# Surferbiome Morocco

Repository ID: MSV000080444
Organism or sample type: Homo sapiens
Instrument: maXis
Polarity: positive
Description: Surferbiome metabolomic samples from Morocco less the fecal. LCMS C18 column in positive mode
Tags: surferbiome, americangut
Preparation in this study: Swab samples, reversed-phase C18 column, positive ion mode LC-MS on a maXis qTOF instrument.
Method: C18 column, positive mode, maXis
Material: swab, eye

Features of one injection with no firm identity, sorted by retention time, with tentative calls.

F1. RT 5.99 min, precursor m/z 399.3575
96.9980 / 3
107.0735 / 3
113.0650 / 3
165.0880 / 3
187.1137 / 4
189.1271 / 4 C13H17O+
279.1635 / 3
296.2950 / 100 C19H38NO+
297.2988 / 33
298.2968 / 7
327.6550 / 4
381.2775 / 4
397.2834 / 5
399.3523 / 19
Which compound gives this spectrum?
[M+H]+ of C23H46N2O3; probably pendecamaine, CCCCCCCCCCCCCCCC(=O)NCCC[N+](C)(C)CC(=O)[O-] or a near isomer. A better scan would help confirm this. (p = 0.74).
Structure candidates for C23H46N2O3 [M+H]+, most likely first: 74% pendecamaine, CCCCCCCCCCCCCCCC(=O)NCCC[N+](C)(C)CC(=O)[O-] | 26% not listed

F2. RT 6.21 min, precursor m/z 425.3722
105.0372 / 6
133.0909 / 12
134.0913 / 9
137.1122 / 6
163.0746 / 9
208.0789 / 6
239.1458 / 13
265.2574 / 9 C18H33O+
322.3101 / 100 C21H40NO+
323.3139 / 23
369.3181 / 7 C21H41N2O3+
407.3370 / 16
408.3412 / 10
425.3727 / 30 precursor
Which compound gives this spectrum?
Tentative composition C25H49N2O3+. A better scan would help confirm this. (p = 0.52).
Structure candidates for C25H48N2O3 [M+H]+, most likely first: 30% CCCCCCCCC=CCCCCCCCC(=O)NCCC[N+](C)(C)CC(=O)[O-] | 70% not listed

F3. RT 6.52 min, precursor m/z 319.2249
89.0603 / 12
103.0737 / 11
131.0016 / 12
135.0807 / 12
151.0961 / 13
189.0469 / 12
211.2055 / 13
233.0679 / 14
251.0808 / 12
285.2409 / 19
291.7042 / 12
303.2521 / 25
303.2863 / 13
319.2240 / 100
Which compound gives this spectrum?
Tentative composition C18H32NaO3+. Another ion of the same compound would help confirm this. Much of the strong signal is not assigned to this ion.

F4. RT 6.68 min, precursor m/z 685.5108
89.0603 / 24 C4H9O2+
99.1155 / 11
113.1332 / 15 C8H17+
127.1520 / 10
133.0871 / 87 C6H13O3+
177.1121 / 37 C8H17O4+
183.2105 / 10 C13H27+
221.1391 / 16 C10H21O5+
265.1666 / 12 C12H25O6+
271.2622 / 12
309.1889 / 15 C21H25O2+
315.2904 / 21 C19H39O3+
503.3090 / 24 C22H47O12+
685.5086 / 100 precursor
Annotation?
Tentatively CCCCCCCCCCCCCOCCOCCOCCOCCOCCOCCOCCOCCOCCOCCOCCO or a related isomer (C35H72O12, [M+H]+). (p = 0.51).
Structure candidates for C35H72O12 [M+H]+, most likely first: 37% CCCCCCCCCCCCCOCCOCCOCCOCCOCCOCCOCCOCCOCCOCCOCCO | 4% CC(C)CCCCCCCCCCOCCOCCOCCOCCOCCOCCOCCOCCOCCOCCOCCO | 59% not listed

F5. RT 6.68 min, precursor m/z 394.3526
89.0600 / 6
99.1176 / 4 C7H15+
127.1489 / 7 C9H19+
133.0864 / 19
151.0966 / 4 C6H15O4+
177.1104 / 8
195.1243 / 39 C8H19O5+
196.1243 / 8
296.1822 / 5
333.2949 / 5
377.3263 / 100 C21H45O5+
378.3289 / 30
379.3246 / 4
394.3511 / 11
Which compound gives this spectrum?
Likely formula C21H44O5 ([M+NH4]+, ion C21H48NO5+). (p = 0.88).
Structure candidates for C21H44O5 [M+NH4]+, most likely first: 25% 2-[2-[2-(2-tridecoxyethoxy)ethoxy]ethoxy]ethanol, CCCCCCCCCCCCCOCCOCCOCCOCCO | 3% 2-[2-[2-[2-(11-methyldodecoxy)ethoxy]ethoxy]ethoxy]ethanol, CC(C)CCCCCCCCCCOCCOCCOCCOCCO | 72% not listed

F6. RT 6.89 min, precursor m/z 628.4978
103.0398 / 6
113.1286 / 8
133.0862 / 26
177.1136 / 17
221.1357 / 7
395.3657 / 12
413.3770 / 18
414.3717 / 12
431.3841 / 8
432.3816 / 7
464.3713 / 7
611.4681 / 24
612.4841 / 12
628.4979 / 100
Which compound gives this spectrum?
Mass differences fit NH3 to 611.4681. Fragments with one fitting formula: 103.0398 C4H7O3+.

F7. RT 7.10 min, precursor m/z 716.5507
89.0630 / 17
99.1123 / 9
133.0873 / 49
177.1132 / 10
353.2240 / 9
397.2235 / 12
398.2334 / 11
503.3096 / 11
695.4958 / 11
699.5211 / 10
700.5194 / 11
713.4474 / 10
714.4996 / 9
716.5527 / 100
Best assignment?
Mass differences fit NH3 to 699.5211.

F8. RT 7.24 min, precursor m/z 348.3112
95.0869 / 25 C7H11+
97.1029 / 12 C7H13+
99.1184 / 19 C7H15+
109.1044 / 19
125.1387 / 14
133.0887 / 15
151.0987 / 39 C6H15O4+
239.2371 / 63 C16H31O+
240.2412 / 14
257.2517 / 19 C16H33O2+
313.2750 / 100 C19H37O3+
314.2812 / 33
331.2864 / 51 C19H39O4+
333.3005 / 23
Identity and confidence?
Tentative composition C19H42NO4+. (p = 0.85)

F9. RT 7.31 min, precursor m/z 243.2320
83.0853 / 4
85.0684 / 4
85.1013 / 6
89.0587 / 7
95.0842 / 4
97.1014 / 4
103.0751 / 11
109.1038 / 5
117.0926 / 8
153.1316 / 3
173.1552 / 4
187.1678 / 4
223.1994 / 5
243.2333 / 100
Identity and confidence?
Tentative composition C15H31O2+.

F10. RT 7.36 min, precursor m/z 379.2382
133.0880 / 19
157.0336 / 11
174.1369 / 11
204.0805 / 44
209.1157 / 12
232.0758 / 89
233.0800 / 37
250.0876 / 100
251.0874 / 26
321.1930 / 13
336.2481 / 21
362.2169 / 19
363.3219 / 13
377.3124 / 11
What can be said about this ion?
[M+NH4]+ of C24H27NO2; probably Octocrylene, CCCCC(CC)COC(=O)C(C#N)=C(c1ccccc1)c1ccccc1 or a near isomer.

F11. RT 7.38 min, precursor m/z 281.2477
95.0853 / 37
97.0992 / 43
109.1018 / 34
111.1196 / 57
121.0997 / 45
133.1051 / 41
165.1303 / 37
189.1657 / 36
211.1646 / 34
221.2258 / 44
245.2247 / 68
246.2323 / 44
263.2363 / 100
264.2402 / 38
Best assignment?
Tentative composition C18H33O2+.

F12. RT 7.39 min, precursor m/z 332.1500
82.0213 / 3
95.0888 / 5
105.0329 / 13 C7H5O+
127.1084 / 3
141.1620 / 3
149.0605 / 100 C9H9O2+
150.0631 / 19
151.0947 / 3
183.1381 / 4
239.2413 / 3
240.2348 / 4
313.2776 / 5
315.1294 / 4
325.0845 / 3
What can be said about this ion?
Tentatively Diethylene glycol dibenzoate, O=C(OCCOCCOC(=O)c1ccccc1)c1ccccc1 (C18H18O5, [M+NH4]+). Likely class: Benzene and substituted derivatives. A better scan would help confirm this. (p = 0.64).
Structure candidates for C18H18O5 [M+NH4]+, most likely first: 64% Diethylene glycol dibenzoate, O=C(OCCOCCOC(=O)c1ccccc1)c1ccccc1 | 36% not listed

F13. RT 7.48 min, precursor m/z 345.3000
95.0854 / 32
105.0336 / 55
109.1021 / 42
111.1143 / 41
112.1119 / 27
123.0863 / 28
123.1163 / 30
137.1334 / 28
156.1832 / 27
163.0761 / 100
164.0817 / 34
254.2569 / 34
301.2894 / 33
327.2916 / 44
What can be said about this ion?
Composition C20H41O4+; not identified further. A better scan would help confirm this. Much of the strong signal is not assigned to this ion.

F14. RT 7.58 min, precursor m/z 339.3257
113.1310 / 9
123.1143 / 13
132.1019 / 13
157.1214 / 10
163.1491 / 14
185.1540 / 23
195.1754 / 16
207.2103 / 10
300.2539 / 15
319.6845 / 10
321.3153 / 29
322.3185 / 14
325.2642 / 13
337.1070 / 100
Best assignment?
Mass differences fit H2O to 321.3153.

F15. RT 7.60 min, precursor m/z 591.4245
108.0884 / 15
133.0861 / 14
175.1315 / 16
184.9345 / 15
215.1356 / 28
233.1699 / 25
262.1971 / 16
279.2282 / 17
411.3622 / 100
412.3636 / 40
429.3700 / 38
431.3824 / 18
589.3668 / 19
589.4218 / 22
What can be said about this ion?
Tentative composition C35H59O7+. A better scan would help confirm this. Much of the strong signal is not assigned to this ion.
